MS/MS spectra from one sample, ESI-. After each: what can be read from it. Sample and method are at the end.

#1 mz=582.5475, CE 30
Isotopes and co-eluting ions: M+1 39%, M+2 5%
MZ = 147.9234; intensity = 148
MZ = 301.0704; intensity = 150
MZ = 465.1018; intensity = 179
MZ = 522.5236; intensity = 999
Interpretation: The ion is C36H72NO4-. RT 367 s.

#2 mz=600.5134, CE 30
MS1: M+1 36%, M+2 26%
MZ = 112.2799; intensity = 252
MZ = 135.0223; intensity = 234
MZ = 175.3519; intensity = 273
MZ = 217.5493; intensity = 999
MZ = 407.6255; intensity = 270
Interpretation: The ion is C36H71ClNO3-. This ion alone may not settle the call. Some main peaks are unassigned, so the spectrum may be mixed. RT 368 s.

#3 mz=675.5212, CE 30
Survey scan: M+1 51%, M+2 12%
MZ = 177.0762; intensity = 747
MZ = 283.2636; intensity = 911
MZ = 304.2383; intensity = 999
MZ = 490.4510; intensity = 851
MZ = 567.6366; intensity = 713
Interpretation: Tentative composition C41H71O7-. RT 368 s.

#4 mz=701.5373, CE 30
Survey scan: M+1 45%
MZ = 88.9162; intensity = 189
MZ = 152.9944; intensity = 375
MZ = 255.2324; intensity = 481; ion = C16H31O2-
MZ = 281.2488; intensity = 482; ion = C18H33O2-
MZ = 283.2639; intensity = 999; ion = C18H35O2-
Interpretation: Tentative composition C43H73O7-. A better scan would help confirm this. RT 368 s.

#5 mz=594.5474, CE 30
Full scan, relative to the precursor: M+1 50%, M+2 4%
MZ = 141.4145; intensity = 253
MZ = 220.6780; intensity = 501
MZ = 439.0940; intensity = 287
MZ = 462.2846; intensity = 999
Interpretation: Tentative composition C37H72NO4-. A better scan would help confirm this. Some main peaks are unassigned, so the spectrum may be mixed. RT 371 s.

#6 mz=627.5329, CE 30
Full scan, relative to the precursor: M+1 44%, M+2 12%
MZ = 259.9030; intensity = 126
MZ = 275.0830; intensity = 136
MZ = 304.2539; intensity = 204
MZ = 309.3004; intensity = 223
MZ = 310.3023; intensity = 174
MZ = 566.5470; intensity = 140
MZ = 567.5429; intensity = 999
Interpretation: Likely inorganic or metal-containing ion. RT 371 s.

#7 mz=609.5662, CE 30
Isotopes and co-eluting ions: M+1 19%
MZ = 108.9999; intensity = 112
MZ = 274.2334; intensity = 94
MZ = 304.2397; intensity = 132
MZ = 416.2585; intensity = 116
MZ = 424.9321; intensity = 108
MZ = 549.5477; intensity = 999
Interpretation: The ion is C38H74NO4-. What was isolated is the M+1 isotope of that ion. RT 371 s.

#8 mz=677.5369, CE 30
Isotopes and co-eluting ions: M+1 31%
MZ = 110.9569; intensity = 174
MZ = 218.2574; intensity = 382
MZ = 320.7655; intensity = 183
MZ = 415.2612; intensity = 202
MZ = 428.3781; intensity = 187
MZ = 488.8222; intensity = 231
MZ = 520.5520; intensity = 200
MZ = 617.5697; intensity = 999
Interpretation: Likely inorganic or metal-containing ion. RT 377 s.

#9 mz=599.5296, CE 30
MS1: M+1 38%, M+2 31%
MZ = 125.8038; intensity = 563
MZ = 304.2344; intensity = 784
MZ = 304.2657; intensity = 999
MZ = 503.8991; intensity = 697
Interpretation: The ion is C36H72ClN2O2-. This ion alone may not settle the call. Some main peaks are unassigned, so the spectrum may be mixed. RT 382 s.

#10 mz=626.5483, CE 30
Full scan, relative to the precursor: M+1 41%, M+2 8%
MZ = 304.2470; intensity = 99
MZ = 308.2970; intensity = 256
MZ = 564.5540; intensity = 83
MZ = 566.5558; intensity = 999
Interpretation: Likely inorganic or metal-containing ion. A better scan would help confirm this. RT 383 s.

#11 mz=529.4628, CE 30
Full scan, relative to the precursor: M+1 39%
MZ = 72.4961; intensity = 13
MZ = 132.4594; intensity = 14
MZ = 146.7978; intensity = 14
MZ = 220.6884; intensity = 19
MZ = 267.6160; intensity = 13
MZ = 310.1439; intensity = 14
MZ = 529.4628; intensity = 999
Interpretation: Tentative composition C35H61O3-. A better scan would help confirm this. RT 386 s.

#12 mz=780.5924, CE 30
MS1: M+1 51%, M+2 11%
MZ = 78.9578; intensity = 37
MZ = 287.2749; intensity = 38
MZ = 331.2644; intensity = 999; ion = C22H35O2-
MZ = 448.3199; intensity = 58; ion = C23H47NO5P-
MZ = 466.3297; intensity = 143; ion = C23H49NO6P-
MZ = 780.5921; intensity = 296; ion = precursor
Interpretation: Probably PE O-40:4, C45H84NO7P, as [M-H]-. RT 386 s.

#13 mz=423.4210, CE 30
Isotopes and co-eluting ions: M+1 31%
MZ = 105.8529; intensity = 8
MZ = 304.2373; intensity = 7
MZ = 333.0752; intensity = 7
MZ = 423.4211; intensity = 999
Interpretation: Tentative composition C28H55O2-. RT 390 s.

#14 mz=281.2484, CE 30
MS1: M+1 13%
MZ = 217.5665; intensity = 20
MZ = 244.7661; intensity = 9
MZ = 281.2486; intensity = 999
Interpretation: The ion is C18H33O2-. May be an in-source fragment. RT 391 s.

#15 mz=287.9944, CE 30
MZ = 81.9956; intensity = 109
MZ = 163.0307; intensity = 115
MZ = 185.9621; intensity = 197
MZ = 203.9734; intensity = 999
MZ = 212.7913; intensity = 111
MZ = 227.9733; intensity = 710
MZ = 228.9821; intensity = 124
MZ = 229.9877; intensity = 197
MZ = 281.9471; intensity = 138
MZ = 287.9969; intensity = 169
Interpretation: Likely inorganic or metal-containing ion. RT 391 s.

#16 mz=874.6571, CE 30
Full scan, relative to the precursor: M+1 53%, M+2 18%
MZ = 78.9578; intensity = 229
MZ = 168.0425; intensity = 168; ion = C4H11NO4P-
MZ = 224.0689; intensity = 52; ion = C7H15NO5P-
MZ = 255.2331; intensity = 999; ion = C16H31O2-
MZ = 283.2646; intensity = 391; ion = C18H35O2-
MZ = 309.2803; intensity = 750; ion = C20H37O2-
MZ = 337.3113; intensity = 555; ion = C22H41O2-
MZ = 797.6562; intensity = 63
MZ = 800.6260; intensity = 577
Interpretation: A weak lead: PC 38:1, C46H90NO8P, [M+CH3COO]-. RT 397 s.

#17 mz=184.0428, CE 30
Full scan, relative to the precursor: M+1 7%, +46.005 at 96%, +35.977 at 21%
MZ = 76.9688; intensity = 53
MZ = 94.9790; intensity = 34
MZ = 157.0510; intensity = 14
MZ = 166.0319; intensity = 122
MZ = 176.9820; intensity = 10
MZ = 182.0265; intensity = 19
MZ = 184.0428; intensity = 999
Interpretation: Neutral losses: H2O to 166.0319. RT 398 s.

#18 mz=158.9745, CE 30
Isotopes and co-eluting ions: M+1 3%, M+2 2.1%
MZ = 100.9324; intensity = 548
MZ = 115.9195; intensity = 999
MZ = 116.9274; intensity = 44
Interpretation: Likely inorganic or metal-containing ion. RT 404 s.

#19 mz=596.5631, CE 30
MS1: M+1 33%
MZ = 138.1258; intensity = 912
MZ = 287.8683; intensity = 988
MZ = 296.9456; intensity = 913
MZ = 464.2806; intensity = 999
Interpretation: Tentative composition C37H74NO4-. Some main peaks are unassigned, so the spectrum may be mixed. RT 408 s.

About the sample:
Species: Homo sapiens
Acquired on: Thermo Q Exactive HF hybrid Orbitrap
Study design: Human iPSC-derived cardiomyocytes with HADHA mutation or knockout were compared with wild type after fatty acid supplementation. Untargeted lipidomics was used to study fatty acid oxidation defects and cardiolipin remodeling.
Material: iPSC-derived cardiomyocytes
Method: reversed phase C18, negative mode
Treatment: fatty acid supplementation
Mass range: lowmz
Time: 12 days
Genotype: HADHA mutant
Project: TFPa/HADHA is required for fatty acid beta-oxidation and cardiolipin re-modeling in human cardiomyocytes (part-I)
